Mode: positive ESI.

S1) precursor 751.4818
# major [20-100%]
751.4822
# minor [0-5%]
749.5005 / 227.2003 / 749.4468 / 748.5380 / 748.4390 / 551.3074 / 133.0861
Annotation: Best ion formula, uncertain: C36H72NaO14+. Retention time: 365 s.

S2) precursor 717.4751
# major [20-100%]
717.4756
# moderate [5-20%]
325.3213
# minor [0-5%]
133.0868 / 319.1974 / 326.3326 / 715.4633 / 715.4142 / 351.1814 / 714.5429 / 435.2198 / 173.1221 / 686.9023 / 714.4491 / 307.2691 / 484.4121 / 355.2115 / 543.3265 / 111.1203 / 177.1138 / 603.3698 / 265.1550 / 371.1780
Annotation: Unknown. Retention time: 356 s.

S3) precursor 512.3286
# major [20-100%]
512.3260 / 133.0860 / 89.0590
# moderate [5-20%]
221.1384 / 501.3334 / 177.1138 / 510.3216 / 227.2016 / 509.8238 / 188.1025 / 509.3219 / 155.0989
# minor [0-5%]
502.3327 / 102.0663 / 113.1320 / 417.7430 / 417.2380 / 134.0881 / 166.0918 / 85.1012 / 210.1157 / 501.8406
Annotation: By mass alone: 133.0860 C6H13O3+, 113.1320 C8H17+, 89.0590 C4H9O2+, 85.1012 C6H13+. Often a marker: 133.0860 (polyethylene glycol unit), 89.0590 (polyethylene glycol unit); isomers are possible. Retention time: 361 s.

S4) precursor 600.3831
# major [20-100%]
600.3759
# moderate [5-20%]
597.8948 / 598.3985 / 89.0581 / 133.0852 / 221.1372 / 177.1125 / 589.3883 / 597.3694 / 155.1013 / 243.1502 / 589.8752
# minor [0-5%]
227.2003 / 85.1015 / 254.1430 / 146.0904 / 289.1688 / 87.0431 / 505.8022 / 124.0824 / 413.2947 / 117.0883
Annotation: By mass alone: 85.1015 C6H13+. Retention time: 360 s.

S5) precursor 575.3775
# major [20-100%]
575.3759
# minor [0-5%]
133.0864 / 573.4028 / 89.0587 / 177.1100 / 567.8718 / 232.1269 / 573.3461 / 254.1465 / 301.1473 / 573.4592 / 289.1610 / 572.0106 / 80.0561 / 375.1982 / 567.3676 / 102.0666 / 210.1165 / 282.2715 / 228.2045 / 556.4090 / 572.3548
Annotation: Best ion formula, uncertain: C28H56NaO10+. A better scan would help confirm this. Retention time: 366 s.

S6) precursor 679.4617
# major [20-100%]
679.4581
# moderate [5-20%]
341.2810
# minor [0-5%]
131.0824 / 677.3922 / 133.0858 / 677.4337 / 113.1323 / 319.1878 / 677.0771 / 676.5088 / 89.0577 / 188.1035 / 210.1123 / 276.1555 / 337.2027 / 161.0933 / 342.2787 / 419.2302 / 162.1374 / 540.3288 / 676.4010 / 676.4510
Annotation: Best ion formula, uncertain: C33H68NaO12+. This ion alone may not settle the call. Retention time: 361 s.

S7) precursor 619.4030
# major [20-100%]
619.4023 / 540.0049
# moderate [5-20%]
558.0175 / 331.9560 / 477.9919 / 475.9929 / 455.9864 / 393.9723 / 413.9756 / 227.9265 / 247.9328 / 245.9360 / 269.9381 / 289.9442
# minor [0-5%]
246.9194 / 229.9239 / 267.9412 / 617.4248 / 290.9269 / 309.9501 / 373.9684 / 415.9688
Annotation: Best ion formula, uncertain: C30H60NaO11+. A better scan would help confirm this. Retention time: 365 s.

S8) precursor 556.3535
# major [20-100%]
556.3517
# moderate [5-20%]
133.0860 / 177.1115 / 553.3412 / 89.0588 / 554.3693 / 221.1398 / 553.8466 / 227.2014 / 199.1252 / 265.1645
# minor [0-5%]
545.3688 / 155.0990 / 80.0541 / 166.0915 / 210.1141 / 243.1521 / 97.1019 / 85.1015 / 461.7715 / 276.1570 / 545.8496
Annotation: By mass alone: 133.0860 C6H13O3+, 89.0588 C4H9O2+, 85.1015 C6H13+. Often a marker: 133.0860 (polyethylene glycol unit), 89.0588 (polyethylene glycol unit); isomers are possible. Retention time: 360 s.

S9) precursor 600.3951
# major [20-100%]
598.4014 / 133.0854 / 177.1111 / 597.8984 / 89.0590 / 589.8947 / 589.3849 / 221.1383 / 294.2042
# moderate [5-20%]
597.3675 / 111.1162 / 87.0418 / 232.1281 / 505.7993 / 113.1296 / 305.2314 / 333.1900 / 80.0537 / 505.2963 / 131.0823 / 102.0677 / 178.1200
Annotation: By mass alone: 111.1162 C8H15+, 89.0590 C4H9O2+. Often a marker: 89.0590 (polyethylene glycol unit); isomers are possible. Retention time: 359 s.

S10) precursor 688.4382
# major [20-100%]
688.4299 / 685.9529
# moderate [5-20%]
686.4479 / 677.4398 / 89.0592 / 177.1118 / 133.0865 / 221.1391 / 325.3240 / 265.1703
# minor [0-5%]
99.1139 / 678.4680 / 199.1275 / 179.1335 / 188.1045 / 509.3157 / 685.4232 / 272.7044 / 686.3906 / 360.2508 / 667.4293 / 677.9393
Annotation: By mass alone: 89.0592 C4H9O2+. Often a marker: 89.0592 (polyethylene glycol unit); isomers are possible. Retention time: 358 s.

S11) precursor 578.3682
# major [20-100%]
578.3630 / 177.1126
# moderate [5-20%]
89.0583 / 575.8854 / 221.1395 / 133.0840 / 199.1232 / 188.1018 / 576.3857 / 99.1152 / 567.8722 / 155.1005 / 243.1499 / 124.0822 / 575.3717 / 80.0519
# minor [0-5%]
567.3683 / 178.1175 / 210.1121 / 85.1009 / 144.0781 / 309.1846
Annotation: By mass alone: 85.1009 C6H13+. Retention time: 357 s.

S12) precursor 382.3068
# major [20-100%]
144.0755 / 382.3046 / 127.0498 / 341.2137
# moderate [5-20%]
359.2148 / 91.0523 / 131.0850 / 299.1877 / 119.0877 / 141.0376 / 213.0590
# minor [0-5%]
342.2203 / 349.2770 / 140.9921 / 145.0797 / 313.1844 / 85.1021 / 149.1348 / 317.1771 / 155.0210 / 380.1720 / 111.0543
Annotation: Best ion formula, uncertain: C21H40N3O3+. Retention time: 357 s.

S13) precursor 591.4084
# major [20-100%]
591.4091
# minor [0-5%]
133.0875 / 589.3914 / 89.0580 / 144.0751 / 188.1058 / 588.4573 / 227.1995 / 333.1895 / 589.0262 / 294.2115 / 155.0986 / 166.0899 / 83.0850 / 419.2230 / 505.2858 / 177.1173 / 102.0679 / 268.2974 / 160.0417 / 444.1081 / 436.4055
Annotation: Best ion formula, uncertain: C29H60NaO10+. This ion alone may not settle the call. Retention time: 361 s.

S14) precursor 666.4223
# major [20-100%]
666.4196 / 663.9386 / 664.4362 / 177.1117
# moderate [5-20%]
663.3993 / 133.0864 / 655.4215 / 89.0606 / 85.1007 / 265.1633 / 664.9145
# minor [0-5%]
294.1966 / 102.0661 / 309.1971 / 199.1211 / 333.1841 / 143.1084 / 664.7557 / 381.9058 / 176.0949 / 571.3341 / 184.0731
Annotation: By mass alone: 133.0864 C6H13O3+, 102.0661 C3H8N3O+, 85.1007 C6H13+. Often a marker: 133.0864 (polyethylene glycol unit); isomers are possible. Retention time: 357 s.

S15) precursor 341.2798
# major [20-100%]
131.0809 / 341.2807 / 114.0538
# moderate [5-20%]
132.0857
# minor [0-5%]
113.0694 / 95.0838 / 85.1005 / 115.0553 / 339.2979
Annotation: Likely formula C19H36N2O3 ([M+H]+, ion C19H37N2O3+). A better scan would help confirm this. Estimated probability 0.75. Retention time: 361 s.
